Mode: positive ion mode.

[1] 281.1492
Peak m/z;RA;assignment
72.0811;100;C4H10N+
281.1489;96;C14H21N2O4+ (precursor)
234.1125;68;C13H16NO3+
120.0807;52;C8H10N+
262.1069;43;
136.0756;26;C8H10NO+
235.1434;22;C13H19N2O2+
132.0807;22;C9H10N+
131.0577;22;
182.0812;16;C9H12NO3+
ID: [M+H]+ of C14H20N2O4; a weak lead is Val-Tyr, CC(C)C(N)C(=O)NC(Cc1ccc(O)cc1)C(=O)O or something close to it. (p = 0.70). It comes off at 0.7 min.

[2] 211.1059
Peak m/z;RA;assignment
211.1059;100;C8H16N2NaO3+ (precursor)
84.0809;42;C5H10N+
120.0807;38;C8H10N+
166.0858;25;
87.0441;24;C4H7O2+
98.0214;24;C2H5NNaO2+
126.0551;23;C6H8NO2+
70.0655;22;C4H8N+
193.0974;17;
164.0707;15;
ID: Ion formula probably C8H16N2NaO3+. This spectrum alone may not be enough to confirm it. (p = 0.78). It comes off at 0.7 min.

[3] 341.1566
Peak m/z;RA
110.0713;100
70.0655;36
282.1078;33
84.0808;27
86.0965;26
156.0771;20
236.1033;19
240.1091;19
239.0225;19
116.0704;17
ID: Low-mass fragments fit 116.0704 C5H10NO2+, 86.0965 C5H12N+, 84.0808 C5H10N+, 70.0655 C4H8N+. No confident formula. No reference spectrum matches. It comes off at 0.7 min.

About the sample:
Source: Mus musculus
Instrument: Q Exactive
Study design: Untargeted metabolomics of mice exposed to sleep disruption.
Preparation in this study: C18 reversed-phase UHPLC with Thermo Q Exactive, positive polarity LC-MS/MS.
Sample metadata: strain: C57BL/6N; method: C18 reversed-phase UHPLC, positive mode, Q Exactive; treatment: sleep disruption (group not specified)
Project: ONR MouseStudy
Tags: Sleep disruption
